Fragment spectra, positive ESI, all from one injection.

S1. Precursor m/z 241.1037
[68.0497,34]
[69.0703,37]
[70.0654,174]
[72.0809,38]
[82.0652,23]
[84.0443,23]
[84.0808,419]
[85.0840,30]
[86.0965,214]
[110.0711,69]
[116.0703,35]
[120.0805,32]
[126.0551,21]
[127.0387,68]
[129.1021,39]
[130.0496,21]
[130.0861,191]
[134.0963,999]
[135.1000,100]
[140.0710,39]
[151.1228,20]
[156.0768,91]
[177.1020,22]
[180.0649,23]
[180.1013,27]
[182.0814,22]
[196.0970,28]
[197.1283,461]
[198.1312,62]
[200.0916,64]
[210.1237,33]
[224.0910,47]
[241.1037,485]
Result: Formula: undetermined. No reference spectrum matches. tR 1.5 min.

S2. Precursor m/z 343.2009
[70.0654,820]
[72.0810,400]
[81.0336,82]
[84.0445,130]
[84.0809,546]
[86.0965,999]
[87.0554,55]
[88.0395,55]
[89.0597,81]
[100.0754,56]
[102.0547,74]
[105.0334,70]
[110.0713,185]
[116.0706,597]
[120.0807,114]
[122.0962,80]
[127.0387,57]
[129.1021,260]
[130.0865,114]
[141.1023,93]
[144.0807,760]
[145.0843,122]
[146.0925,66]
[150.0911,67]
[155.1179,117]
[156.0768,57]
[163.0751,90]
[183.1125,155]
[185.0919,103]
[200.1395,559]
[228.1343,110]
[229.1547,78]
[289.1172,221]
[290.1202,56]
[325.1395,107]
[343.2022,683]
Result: Candidate ion formulas, none certain: C20H27N2O3+, score 0.61. If right, neutral C20H26N2O3, [M+H]+. If C20H27N2O3+: peaks explained: 229.1547 C11H21N2O3+, 185.0919 C8H13N2O3+, 183.1125 C9H15N2O2+, 163.0751 C10H11O2+, 155.1179 C8H15N2O+, 150.0911 C9H12NO+, 144.0807 C10H10N+, 141.1023 C7H13N2O+, 129.1021 C6H13N2O+, 127.0387 C6H7O3+, 122.0962 C8H12N+, 116.0706 C5H10NO2+, 105.0334 C7H5O+, 102.0547 C4H8NO2+, 100.0754 C5H10NO+, 88.0395 C3H6NO2+, 87.0554 C3H7N2O+, 86.0965 C5H12N+, 84.0809 C5H10N+, 84.0445 C4H6NO+, 81.0336 C5H5O+, 72.0810 C4H10N+, 70.0654 C4H8N+. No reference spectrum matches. tR 1.5 min.

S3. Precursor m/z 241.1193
[68.0497,27]
[70.0654,70] C4H8N+ loss of C7H9NO4
[72.0809,25]
[84.0808,413] C5H10N+ loss of C6H7NO4
[85.0841,32]
[86.0964,123] C5H12N+ loss of C6H5NO4
[110.0711,41]
[116.0703,23]
[120.0805,28]
[127.0386,33]
[129.1019,45] C6H13N2O+ loss of C5H4O3
[130.0861,171]
[134.0962,999] C9H12N+ loss of C2H5NO4
[135.0996,113]
[140.0703,27]
[156.0764,46]
[197.1282,465] C10H17N2O2+ loss of CO2
[198.1311,59]
[200.0915,34]
[224.0912,46] C11H14NO4+ loss of NH3
Result: Likely formula C11H16N2O4 ([M+H]+, ion C11H17N2O4+). This scan alone may not settle the call. (p = 0.77). tR 1.5 min.
Ranked candidates for C11H16N2O4 [M+H]+: NC(CCCCn1cccc1C(=O)O)C(=O)O (in silico), p=10%; something else, p=90%

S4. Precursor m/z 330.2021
[55.0547,54] C4H7+
[56.0500,63] C3H6N+
[60.0448,55] C2H6NO+
[70.0654,666] C4H8N+
[72.0810,387] C4H10N+
[74.0602,99] C3H8NO+
[84.0443,89] C4H6NO+
[84.0808,417] C5H10N+
[86.0965,541] C5H12N+
[88.0393,50] C3H6NO2+
[101.0597,59] C5H9O2+
[101.0709,125] C4H9N2O+
[102.0548,55] C4H8NO2+
[110.0712,81] C5H8N3+
[116.0705,999] C5H10NO2+
[117.0738,44]
[120.0806,106]
[127.0390,49] C6H7O3+
[129.1021,162] C6H13N2O+
[130.0651,43] C9H8N+
[130.0861,97]
[143.1175,66] C7H15N2O+ loss of C8H13NO4
[156.0798,48] C11H10N+ loss of C4H18N2O5
[159.1017,100] C8H15O3+ loss of C7H13N3O2
[171.1119,65] C8H15N2O2+ loss of C7H13NO3
[187.1440,748] C9H19N2O2+ loss of C6H9NO3
[188.1476,61]
[197.0706,70]
[199.1075,57] C9H15N2O3+ loss of C6H13NO2
[204.0498,43]
[215.1390,173] C10H19N2O3+ loss of C5H9NO2
[229.1548,119] C11H21N2O3+ loss of C4H7NO2
[230.0842,42]
[231.1124,41] C13H15N2O2+ loss of C2H13NO3
[249.0866,123]
[285.1061,122]
Result: Likely formula C15H27N3O5 ([M+H]+, ion C15H28N3O5+). Class: Carboxylic acids and derivatives. (p = 0.95). tR 1.5 min.
Ranked candidates for C15H27N3O5 [M+H]+: Thr-Ile-Pro, CCC(C)C(NC(=O)C(N)C(C)O)C(=O)N1CCCC1C(=O)O, p=18%; Thr-Pro-Ile, CCC(C)C(NC(=O)C1CCCN1C(=O)C(N)C(C)O)C(=O)O, p=4%; something else, p=78%

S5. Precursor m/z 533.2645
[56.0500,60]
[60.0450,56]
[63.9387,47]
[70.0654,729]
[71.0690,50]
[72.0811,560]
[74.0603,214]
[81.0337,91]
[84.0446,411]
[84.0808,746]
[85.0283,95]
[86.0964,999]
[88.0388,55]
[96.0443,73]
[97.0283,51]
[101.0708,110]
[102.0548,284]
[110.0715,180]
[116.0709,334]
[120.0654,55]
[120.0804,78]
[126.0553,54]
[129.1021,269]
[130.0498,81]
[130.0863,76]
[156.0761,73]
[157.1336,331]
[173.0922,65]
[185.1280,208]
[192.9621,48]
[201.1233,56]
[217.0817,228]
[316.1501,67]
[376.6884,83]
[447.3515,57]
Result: Fragments with one fitting formula: 130.0498 C5H8NO3+, 116.0709 C5H10NO2+, 102.0548 C4H8NO2+, 101.0708 C4H9N2O+, 88.0388 C3H6NO2+, 86.0964 C5H12N+, 85.0283 C4H5O2+, 84.0808 C5H10N+, 84.0446 C4H6NO+, 74.0603 C3H8NO+, 72.0811 C4H10N+, 70.0654 C4H8N+, 60.0450 C2H6NO+, 56.0500 C3H6N+. Formula: undetermined. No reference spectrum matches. tR 1.4 min.

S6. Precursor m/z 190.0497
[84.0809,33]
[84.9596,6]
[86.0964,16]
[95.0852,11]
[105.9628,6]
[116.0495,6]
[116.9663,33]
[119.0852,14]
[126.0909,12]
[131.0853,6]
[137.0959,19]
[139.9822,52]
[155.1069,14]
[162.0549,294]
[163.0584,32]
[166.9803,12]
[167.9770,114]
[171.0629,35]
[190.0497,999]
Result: [M+H]+ of C10H7NO3; best candidate, uncertain: Kynurenic acid, O=C(O)c1cc(=O)c2ccccc2[nH]1. tR 1.5 min.

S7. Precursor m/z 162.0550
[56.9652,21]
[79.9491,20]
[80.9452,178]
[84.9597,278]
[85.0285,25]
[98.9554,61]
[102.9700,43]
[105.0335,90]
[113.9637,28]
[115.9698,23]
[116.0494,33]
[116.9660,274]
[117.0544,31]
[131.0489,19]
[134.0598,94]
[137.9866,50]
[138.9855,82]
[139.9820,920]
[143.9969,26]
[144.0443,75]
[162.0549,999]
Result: Ion formula probably C9H8NO2+. Possibly formed in the source. Some main peaks are unassigned, so the spectrum may be mixed. tR 1.5 min.

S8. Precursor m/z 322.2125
[56.0498,23] C3H6N+
[60.0447,25] C2H6NO+
[60.0560,42]
[69.0700,25] C5H9+
[70.0654,193] C4H8N+
[72.0810,123] C4H10N+
[74.0600,19] C3H8NO+
[81.0335,28] C5H5O+
[84.0444,53] C4H6NO+
[84.0808,268] C5H10N+
[85.0285,20] C4H5O2+
[86.0965,196] C5H12N+
[102.0545,20] C4H8NO2+
[110.0713,40] C5H8N3+
[116.0704,87] C5H10NO2+
[120.0807,36]
[123.0789,20]
[128.0706,34] C6H10NO2+ loss of C11H18N2O
[129.1022,65] C6H13N2O+ loss of C11H15NO2
[130.0862,50]
[136.0754,19] C8H10NO+ loss of C9H18N2O2
[138.0525,37]
[144.0801,32] C10H10N+ loss of C7H18N2O3
[151.1228,97] C9H15N2+ loss of C8H13NO3
[188.0704,20]
[209.0895,20]
[225.1210,51]
[234.1957,23] C14H24N3+ loss of C3H4O3
[235.1808,56] C14H23N2O+ loss of C3H5NO2
[260.1022,34]
[276.2059,19] C16H26N3O+ loss of CH2O2
[278.1127,105]
[278.2222,154] C16H28N3O+ loss of CO2
[280.2015,65] C15H26N3O2+ loss of C2H2O
[303.1306,33]
[322.2112,999] C17H28N3O3+ precursor
Result: Likely formula C17H27N3O3 ([M+H]+, ion C17H28N3O3+). (p = 0.73). tR 1.5 min.

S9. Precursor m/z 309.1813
[55.0547,209] C4H7+
[56.0500,61] C3H6N+
[60.0448,80] C2H6NO+
[69.0338,59] C4H5O+
[69.0703,86] C5H9+
[70.0654,698] C4H8N+
[72.0810,325] C4H10N+
[82.0652,55] C5H8N+
[83.0493,130] C5H7O+
[84.0445,141] C4H6NO+
[84.0808,730] C5H10N+
[86.0965,617] C5H12N+
[88.0392,35] C3H6NO2+
[99.0441,54] C5H7O2+
[101.0598,337] C5H9O2+
[102.0550,69] C4H8NO2+
[110.0713,170]
[116.0706,525] C5H10NO2+ loss of C11H15NO2
[120.0806,201]
[127.0388,63] C6H7O3+ loss of C10H18N2O
[129.1021,210] C6H13N2O+ loss of C10H12O3
[130.0859,144]
[136.0757,86] C8H10NO+ loss of C8H15NO3
[138.0529,81]
[156.0773,67]
[162.0912,59] C10H12NO+ loss of C6H13NO3
[163.1221,100] C10H15N2+ loss of C6H10O4
[180.0655,56] C9H10NO3+ loss of C7H15NO
[184.0967,69] C9H14NO3+ loss of C7H11NO
[191.1172,197] C11H15N2O+ loss of C5H10O3
[193.1694,136] C12H21N2+ loss of C4H4O4
[209.1283,214] C11H17N2O2+ loss of C5H8O2
[211.1056,84]
[249.1224,167] C13H17N2O3+ loss of C3H8O
[291.1324,71]
[309.1802,999] C16H25N2O4+ precursor
Result: Likely formula C16H24N2O4 ([M+H]+, ion C16H25N2O4+). (p = 0.70). tR 1.4 min.

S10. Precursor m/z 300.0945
[55.0547,17] C4H7+
[56.0499,9]
[69.0701,16] C5H9+
[70.0654,313] C4H8N+
[72.0810,90] C4H10N+
[74.0603,19] C3H8NO+
[81.0335,17] C5H5O+
[84.0446,29] C4H6NO+
[84.0808,185] C5H10N+
[86.0965,235] C5H12N+
[88.0392,17] C3H6NO2+
[102.0548,15] C4H8NO2+ loss of C9H7N2NaO2
[110.0712,36] C5H8N3+ loss of C8H7NaO4
[116.0705,344] C5H10NO2+ loss of C8H5N2NaO2
[117.0739,23]
[118.0860,17] C5H12NO2+ loss of C8H3N2NaO2
[120.0806,24]
[121.0648,29] C8H9O+ loss of C5H6N3NaO3
[127.0388,15] C6H7O3+ loss of C7H8N3NaO
[129.1021,30]
[130.0642,13]
[130.0854,28]
[133.0315,25]
[134.0965,14]
[136.0757,8]
[141.1019,44] C7H13N2O+ loss of C6H2NNaO3
[142.0860,19] C7H12NO2+ loss of C6H3N2NaO2
[157.1334,99]
[158.1175,18]
[169.0973,38]
[182.0891,25]
[185.1290,18]
[187.1076,14]
[229.1550,9]
[269.0627,9]
[300.0946,999] C13H15N3NaO4+ precursor
Result: Ion formula probably C13H15N3NaO4+. This ion alone may not settle the call. (p = 0.86). tR 1.4 min.

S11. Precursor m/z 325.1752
[56.0499,53] C3H6N+
[69.0701,52] C5H9+
[70.0654,508] C4H8N+
[72.0810,206] C4H10N+
[74.0603,60] C3H8NO+
[81.0335,63] C5H5O+
[84.0445,91] C4H6NO+
[84.0808,497] C5H10N+
[86.0965,304] C5H12N+
[88.0393,65] C3H6NO2+
[96.0443,65] C5H6NO+
[101.0597,50] C5H9O2+
[110.0713,99]
[116.0704,212] C5H10NO2+
[120.0804,134]
[129.1020,118] C6H13N2O+ loss of C10H12O4
[130.0863,108]
[132.0653,107] C5H10NO3+ loss of C11H15NO2
[136.0756,89] C8H10NO+ loss of C8H15NO4
[140.0342,67] C6H6NO3+ loss of C10H19NO2
[146.0598,56] C9H8NO+ loss of C7H17NO4
[156.0768,59]
[179.1172,97] C10H15N2O+ loss of C6H10O4
[183.1492,51] C10H19N2O+ loss of C6H6O4
[188.0705,73]
[207.1126,63] C11H15N2O2+ loss of C5H10O3
[210.1236,65]
[213.1234,130] C10H17N2O3+ loss of C6H8O2
[225.1225,84] C11H17N2O3+ loss of C5H8O2
[229.1544,87] C11H21N2O3+ loss of C5H4O2
[233.0358,77]
[261.0301,67]
[279.1695,273] C15H23N2O3+ loss of CH2O2
[306.2070,77]
[308.0273,111]
[325.1757,999] C16H25N2O5+ precursor
Result: Ion formula probably C16H25N2O5+. This spectrum alone may not be enough to confirm it. (p = 0.60). tR 1.5 min.

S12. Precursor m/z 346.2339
[69.0702,28]
[70.0654,113] C4H8N+
[72.0810,55] C4H10N+
[84.0445,25]
[84.0808,94] C5H10N+
[86.0965,999] C5H12N+
[87.0996,55]
[110.0712,52] C5H8N3+
[116.0706,70] C5H10NO2+
[120.0659,22]
[120.0805,36]
[129.1021,38]
[130.0861,29]
[156.0771,30]
[199.1803,348] C11H23N2O+ loss of C5H9NO4
[200.1837,42]
[215.1388,60] C10H19N2O3+ loss of C6H13NO2
[227.1754,133] C12H23N2O2+ loss of C4H9NO3
[233.1490,42] C10H21N2O4+ loss of C6H11NO
[328.2230,29]
Result: [M+H]+ of C16H31N3O5; a weak lead is Leu-Leu-Thr, CC(C)CC(N)C(=O)NC(CC(C)C)C(=O)NC(C(=O)O)C(C)O or something close to it. Class: Polypeptides. (p = 0.51). tR 1.5 min.

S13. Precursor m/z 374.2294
[69.0702,20]
[70.0654,83] C4H8N+
[72.0810,71] C4H10N+
[84.0446,33]
[84.0808,122] C5H10N+
[86.0965,999] C5H12N+
[87.0997,46]
[102.0551,22]
[110.0713,21]
[116.0706,55] C5H10NO2+
[129.1022,92] C6H13N2O+
[130.0499,26]
[130.0860,22]
[148.0604,100] C5H10NO4+
[199.1803,346] C11H23N2O+ loss of C6H9NO5
[200.1841,45]
[227.1755,149] C12H23N2O2+ loss of C5H9NO4
[261.1443,102] C11H21N2O5+ loss of C6H11NO
Result: [M+H]+ of C17H31N3O6; a weak lead is Ile-Ile-Glu, CCC(C)C(N)C(=O)NC(C(=O)NC(CCC(=O)O)C(=O)O)C(C)CC or something close to it. (p = 0.51). tR 1.4 min.
Ranked candidates for C17H31N3O6 [M+H]+: Ile-Ile-Glu, CCC(C)C(N)C(=O)NC(C(=O)NC(CCC(=O)O)C(=O)O)C(C)CC, p=16%; Leu-Leu-Glu, CC(C)CC(N)C(=O)NC(CC(C)C)C(=O)NC(CCC(=O)O)C(=O)O, p=10%; Ile-Leu-Glu, CCC(C)C(N)C(=O)NC(CC(C)C)C(=O)NC(CCC(=O)O)C(=O)O, p=7%; Leu-Ile-Glu, CCC(C)C(NC(=O)C(N)CC(C)C)C(=O)NC(CCC(=O)O)C(=O)O, p=5%; something else, p=62%

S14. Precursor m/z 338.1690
[56.0500,72] C3H6N+
[60.0448,74] C2H6NO+
[69.0702,71] C5H9+
[70.0654,638] C4H8N+
[72.0810,426] C4H10N+
[74.0602,113] C3H8NO+
[84.0445,210] C4H6NO+
[84.0808,999] C5H10N+
[86.0964,666] C5H12N+
[89.0421,65]
[96.0442,109] C5H6NO+
[100.0756,96] C5H10NO+
[102.0548,99] C4H8NO2+
[110.0712,163] C5H8N3+
[112.0753,68] C6H10NO+
[116.0706,346] C5H10NO2+
[120.0806,233]
[122.0595,80] C7H8NO+
[128.0705,65] C6H10NO2+
[129.1022,299] C6H13N2O+
[130.0497,79] C5H8NO3+
[130.0862,274]
[136.0754,120] C8H10NO+
[138.0527,67]
[145.0968,75] C6H13N2O2+ loss of C10H11NO3
[148.0606,59] C5H10NO4+ loss of C11H14N2O
[148.1116,67] C10H14N+ loss of C6H10N2O5
[150.0548,171] C8H8NO2+ loss of C8H16N2O3
[154.0858,66] C8H12NO2+ loss of C8H12N2O3
[166.0862,93] C9H12NO2+ loss of C7H12N2O3
[173.0919,70] C7H13N2O3+ loss of C9H11NO2
[209.1275,69] C11H17N2O2+ loss of C5H7NO3
[241.1156,86]
[303.1319,89] C16H19N2O4+ loss of H2O + NH3
[321.1437,164] C16H21N2O5+ loss of NH3
[338.1685,385] C16H24N3O5+ precursor
Result: Ion formula probably C16H24N3O5+. This scan alone may not settle the call. (p = 0.72). tR 1.5 min.

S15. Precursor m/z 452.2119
[56.0500,75] C3H6N+
[60.0449,125] C2H6NO+
[70.0294,41] C3H4NO+
[70.0654,833] C4H8N+
[72.0811,540] C4H10N+
[74.0603,198] C3H8NO+
[81.0336,178] C5H5O+
[84.0446,328] C4H6NO+
[84.0809,999] C5H10N+
[85.0283,46] C4H5O2+
[86.0600,42] C4H8NO+
[86.0965,743] C5H12N+
[87.0552,47]
[88.0392,57] C3H6NO2+
[97.0287,47] C5H5O2+
[101.0711,125]
[102.0551,142] C4H8NO2+
[110.0713,376]
[114.0544,43] C5H8NO2+
[116.0705,426] C5H10NO2+
[120.0807,228]
[122.0710,52]
[128.0708,70] C6H10NO2+
[129.1022,248]
[130.0496,71] C5H8NO3+
[130.0861,220]
[136.0755,183] C8H10NO+
[140.0693,48] C7H10NO2+
[143.1173,44]
[152.0567,67]
[156.0773,72]
[164.1068,77] C10H14NO+
[173.0920,42]
[173.1283,46]
[213.1244,54]
[390.2377,71]
Result: Ion formula probably C19H34NO11+. This ion alone may not settle the call. (p = 0.63). tR 1.4 min.

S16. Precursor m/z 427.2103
[56.0499,129] C3H6N+
[60.0448,139] C2H6NO+
[69.0338,88] C4H5O+
[70.0654,999] C4H8N+
[72.0811,543] C4H10N+
[74.0603,128] C3H8NO+
[81.0337,130] C5H5O+
[84.0445,275] C4H6NO+
[84.0809,948] C5H10N+
[85.0284,105] C4H5O2+
[86.0965,853] C5H12N+
[88.0392,85] C3H6NO2+
[96.0442,91] C5H6NO+
[102.0551,162] C4H8NO2+
[110.0711,294]
[116.0705,527] C5H10NO2+
[120.0664,60]
[120.0808,356]
[128.0704,91] C6H10NO2+
[129.1022,272] C6H13N2O+
[130.0860,176]
[136.0754,231] C8H10NO+
[140.0682,130]
[157.1337,87] C8H17N2O+
[164.1070,151] C10H14NO+
[185.0922,127] C8H13N2O3+
[196.0970,84] C10H14NO3+
[198.0908,137] C13H12NO+
[250.1060,101] C13H16NO4+ loss of C7H15NO4
[265.1536,87] C14H21N2O3+ loss of C6H10O5
[295.1631,88] C15H23N2O4+ loss of C5H8O4
[343.1653,555] C19H23N2O4+ loss of CH8O4
[344.1684,119]
[373.1756,384] C20H25N2O5+ loss of 3 H2O
[374.1758,82]
[391.1858,128] C20H27N2O6+ loss of 2 H2O
Result: Ion formula probably C20H31N2O8+. This scan alone may not settle the call. (p = 0.51). tR 1.5 min.

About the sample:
Source: Mus musculus
Acquired on: Q Exactive
Study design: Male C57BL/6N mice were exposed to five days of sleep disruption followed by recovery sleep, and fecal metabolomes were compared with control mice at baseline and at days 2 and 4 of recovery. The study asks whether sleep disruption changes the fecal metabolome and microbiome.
Method: C18 UHPLC, Q Exactive, positive mode
Material: feces
Strain: C57BL/6N
Study: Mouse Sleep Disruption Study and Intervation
